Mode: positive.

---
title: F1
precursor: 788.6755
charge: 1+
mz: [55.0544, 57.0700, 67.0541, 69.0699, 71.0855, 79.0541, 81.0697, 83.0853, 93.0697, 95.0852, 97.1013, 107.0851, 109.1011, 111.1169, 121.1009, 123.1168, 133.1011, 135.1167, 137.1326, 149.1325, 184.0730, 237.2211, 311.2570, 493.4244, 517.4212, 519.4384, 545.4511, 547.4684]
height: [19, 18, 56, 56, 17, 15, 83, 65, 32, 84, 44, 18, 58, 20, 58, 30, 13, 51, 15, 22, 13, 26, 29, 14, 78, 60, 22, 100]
ann: ["C4H7+", "C4H9+", "C5H7+", "C5H9+", "C5H11+", "C6H7+", "C6H9+", "C6H11+", "C7H9+", "C7H11+", "C7H13+", "C8H11+", "C8H13+", "C8H15+", "C9H13+", "C9H15+", "C10H13+", "C10H15+", "C10H17+", "C11H17+", "C9H12O4+•", "C16H29O+", "C19H35O3+", "C31H57O4+", null, "C33H59O4+", null, null]
The ion is C49H90NO6+. It comes off at 23.3 min. Collision energy 30.

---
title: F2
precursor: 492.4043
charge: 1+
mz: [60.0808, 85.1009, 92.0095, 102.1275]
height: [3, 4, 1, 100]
ann: [null, "C6H13+", null, null]
Ion formula probably C30H54NO4+. It comes off at 23.3 min. Collision energy 30.

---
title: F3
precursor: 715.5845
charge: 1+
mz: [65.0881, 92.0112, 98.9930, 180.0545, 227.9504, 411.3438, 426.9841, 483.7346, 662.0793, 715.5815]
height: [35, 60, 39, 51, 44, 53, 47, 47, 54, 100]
Ion formula probably C43H80NaO6+. A better scan would help confirm this. Much of the strong signal is not assigned to this ion. It comes off at 23.3 min. Collision energy 30.

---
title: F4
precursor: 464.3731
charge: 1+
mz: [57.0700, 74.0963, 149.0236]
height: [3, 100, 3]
ann: [null, "C4H12N+", null]
Ion formula probably C28H50NO4+. It comes off at 23.3 min. Collision energy 30.

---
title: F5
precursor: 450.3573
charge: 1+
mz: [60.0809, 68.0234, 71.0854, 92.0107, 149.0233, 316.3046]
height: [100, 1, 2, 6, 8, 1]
ann: ["C3H10N+", null, null, null, "C8H5O3+", null]
The ion is C27H48NO4+. A better scan would help confirm this. It comes off at 23.3 min. Collision energy 30.

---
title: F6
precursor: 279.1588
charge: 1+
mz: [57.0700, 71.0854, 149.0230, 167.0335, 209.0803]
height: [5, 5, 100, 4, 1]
ann: ["C4H9+", "C5H11+", "C8H5O3+", null, null]
[M+H]+ of C16H22O4; best candidate, uncertain: MEHP, CCCCC(CC)COC(=O)c1ccccc1C(=O)O. Class: Benzene and substituted derivatives. It comes off at 23.3 min. Collision energy 30.
Ranked candidates for C16H22O4 [M+H]+: MEHP, CCCCC(CC)COC(=O)c1ccccc1C(=O)O: 0.66 | Octyl hydrogen phthalate, CCCCCCCCOC(=O)c1ccccc1C(=O)O: 0.04 | not listed: 0.30

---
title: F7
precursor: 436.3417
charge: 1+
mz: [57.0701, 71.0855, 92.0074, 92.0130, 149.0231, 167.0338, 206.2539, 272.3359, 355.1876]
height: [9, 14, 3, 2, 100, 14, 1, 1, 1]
ann: ["C4H9+", "C5H11+", null, null, "C8H5O3+", "C8H7O4+", null, null, null]
C26H46NO4+; most likely C26H42O4 as [M+NH4]+. No structure assigned. It comes off at 23.3 min. Collision energy 30.
Ranked candidates for C26H42O4 [M+NH4]+: Dinonyl phthalate, CCCCCCCCCOC(=O)c1ccccc1C(=O)OCCCCCCCCC: 0.11 | Octyl decyl phthalate, CCCCCCCCCCOC(=O)c1ccccc1C(=O)OCCCCCCCC: 0.05 | 1-O-heptyl 2-O-undecyl benzene-1,2-dicarboxylate, CCCCCCCCCCCOC(=O)c1ccccc1C(=O)OCCCCCCC: 0.04 | bis(2-ethylheptyl) benzene-1,2-dicarboxylate, CCCCCC(CC)COC(=O)c1ccccc1C(=O)OCC(CC)CCCCC: 0.03 | not listed: 0.77

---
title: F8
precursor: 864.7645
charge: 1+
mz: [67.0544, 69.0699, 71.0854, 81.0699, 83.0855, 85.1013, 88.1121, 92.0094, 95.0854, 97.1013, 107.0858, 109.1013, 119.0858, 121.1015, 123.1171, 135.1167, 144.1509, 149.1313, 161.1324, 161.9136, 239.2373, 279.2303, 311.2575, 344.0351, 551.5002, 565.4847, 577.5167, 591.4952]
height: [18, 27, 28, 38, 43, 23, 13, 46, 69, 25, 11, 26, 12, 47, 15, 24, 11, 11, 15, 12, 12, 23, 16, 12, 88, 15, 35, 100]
ann: ["C5H7+", "C5H9+", "C5H11+", "C6H9+", "C6H11+", "C6H13+", null, null, "C7H11+", "C7H13+", "C8H11+", "C8H13+", "C9H11+", "C9H13+", "C9H15+", "C10H15+", null, "C11H17+", "C12H17+", null, "C16H31O+", "C18H31O2+", "C19H35O3+", null, "C35H67O4+", null, "C37H69O4+", "C37H67O5+"]
C53H102NO7+; most likely C53H98O7 as [M+NH4]+. No structure assigned. Class: Glycerolipids. It comes off at 23.3 min. Collision energy 30.

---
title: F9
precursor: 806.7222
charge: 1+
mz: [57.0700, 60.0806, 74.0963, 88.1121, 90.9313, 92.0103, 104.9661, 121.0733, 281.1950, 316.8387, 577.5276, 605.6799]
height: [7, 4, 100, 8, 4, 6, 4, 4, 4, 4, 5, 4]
ann: ["C4H9+", null, null, null, null, null, null, null, "C13H29O6+", null, null, null]
Ion formula probably C50H96NO6+. It comes off at 23.3 min. Collision energy 30.

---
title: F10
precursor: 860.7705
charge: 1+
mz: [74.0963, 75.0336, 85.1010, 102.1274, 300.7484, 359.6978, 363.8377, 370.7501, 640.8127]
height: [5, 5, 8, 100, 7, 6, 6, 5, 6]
ann: [null, null, "C6H13+", null, null, null, null, null, null]
Ion formula probably C54H102NO6+. A better scan would help confirm this. It comes off at 23.4 min. Collision energy 30.

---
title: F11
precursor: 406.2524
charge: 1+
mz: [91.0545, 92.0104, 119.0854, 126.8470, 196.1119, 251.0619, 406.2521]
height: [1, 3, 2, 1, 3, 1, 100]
ann: ["C7H7+", null, "C9H11+", null, "C14H14N+", null, "C30H32N+ precursor"]
Likely diAMS, CC(C)(c1ccccc1)c1ccc(Nc2ccc(C(C)(C)c3ccccc3)cc2)cc1 or a close isomer (C30H31N, [M+H]+). It comes off at 23.4 min. Collision energy 30.
Ranked candidates for C30H31N [M+H]+: diAMS, CC(C)(c1ccccc1)c1ccc(Nc2ccc(C(C)(C)c3ccccc3)cc2)cc1: 0.48 | not listed: 0.52

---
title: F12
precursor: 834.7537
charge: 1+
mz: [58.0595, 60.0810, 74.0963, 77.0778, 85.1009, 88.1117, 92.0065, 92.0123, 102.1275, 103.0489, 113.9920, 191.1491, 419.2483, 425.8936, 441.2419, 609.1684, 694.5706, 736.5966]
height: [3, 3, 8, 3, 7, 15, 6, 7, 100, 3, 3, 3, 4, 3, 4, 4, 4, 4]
ann: [null, null, null, null, "C6H13+", null, null, null, null, null, null, null, null, null, null, null, null, null]
Ion formula probably C52H100NO6+. It comes off at 23.4 min. Collision energy 30.

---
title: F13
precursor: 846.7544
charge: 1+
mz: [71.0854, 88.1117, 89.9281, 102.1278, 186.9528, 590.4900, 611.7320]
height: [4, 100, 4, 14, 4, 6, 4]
ann: ["C5H11+", null, null, null, null, null, null]
Ion formula probably C53H100NO6+. The spectrum may be mixed. It comes off at 23.4 min. Collision energy 30.

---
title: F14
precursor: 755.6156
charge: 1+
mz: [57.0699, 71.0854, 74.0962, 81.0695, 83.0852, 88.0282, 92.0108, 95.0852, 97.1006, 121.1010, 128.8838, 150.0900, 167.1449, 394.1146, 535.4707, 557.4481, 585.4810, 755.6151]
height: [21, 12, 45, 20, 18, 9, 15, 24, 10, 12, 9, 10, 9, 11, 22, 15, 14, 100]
ann: ["C4H9+", "C5H11+", null, "C6H9+", "C6H11+", null, null, "C7H11+", "C7H13+", "C9H13+", null, null, null, null, "C34H63O4+", null, null, "C46H84NaO6+ precursor"]
The ion is C46H84NaO6+. This ion alone may not settle the call. It comes off at 23.4 min. Collision energy 30.

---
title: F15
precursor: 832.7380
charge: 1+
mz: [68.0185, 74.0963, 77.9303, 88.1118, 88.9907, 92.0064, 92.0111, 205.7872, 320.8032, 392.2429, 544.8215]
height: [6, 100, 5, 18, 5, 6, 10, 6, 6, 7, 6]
ann: [null, null, null, null, null, null, null, null, null, "C22H34NO5+", null]
Ion formula probably C52H98NO6+. A better scan would help confirm this. It comes off at 23.4 min. Collision energy 30.

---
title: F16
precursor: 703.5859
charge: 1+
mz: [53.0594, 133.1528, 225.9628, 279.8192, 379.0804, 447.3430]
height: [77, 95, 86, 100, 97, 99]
Ion formula probably C42H80NaO6+. This ion alone may not settle the call. It comes off at 23.4 min. Collision energy 30.

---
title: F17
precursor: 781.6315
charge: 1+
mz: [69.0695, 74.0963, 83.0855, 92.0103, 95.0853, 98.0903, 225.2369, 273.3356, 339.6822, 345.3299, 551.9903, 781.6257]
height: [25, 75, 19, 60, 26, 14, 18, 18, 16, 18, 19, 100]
The ion is C48H86NaO6+. A better scan would help confirm this. It comes off at 23.4 min. Collision energy 30.

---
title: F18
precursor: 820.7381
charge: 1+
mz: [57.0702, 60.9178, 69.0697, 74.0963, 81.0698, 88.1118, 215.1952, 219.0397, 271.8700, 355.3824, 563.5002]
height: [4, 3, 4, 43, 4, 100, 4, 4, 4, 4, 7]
ann: ["C4H9+", null, "C5H9+", null, null, null, null, null, null, null, "C36H67O4+"]
Ion formula probably C51H98NO6+. It comes off at 23.4 min. Collision energy 30.

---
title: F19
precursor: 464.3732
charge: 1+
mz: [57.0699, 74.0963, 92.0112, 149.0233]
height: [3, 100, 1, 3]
ann: [null, "C4H12N+", null, null]
Ion formula probably C28H50NO4+. It comes off at 23.4 min. Collision energy 30.

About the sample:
Sample origin: Mus musculus
Instrument: Thermo Q Exactive Orbitrap
Preparation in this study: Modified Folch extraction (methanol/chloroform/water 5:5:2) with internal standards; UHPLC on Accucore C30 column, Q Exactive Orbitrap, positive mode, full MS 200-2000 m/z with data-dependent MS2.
Time: 96 h
Treatment: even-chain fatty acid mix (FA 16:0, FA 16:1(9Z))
Strain: 3T3-L1
Dose: 100 uM
Genotype: wild type
Material: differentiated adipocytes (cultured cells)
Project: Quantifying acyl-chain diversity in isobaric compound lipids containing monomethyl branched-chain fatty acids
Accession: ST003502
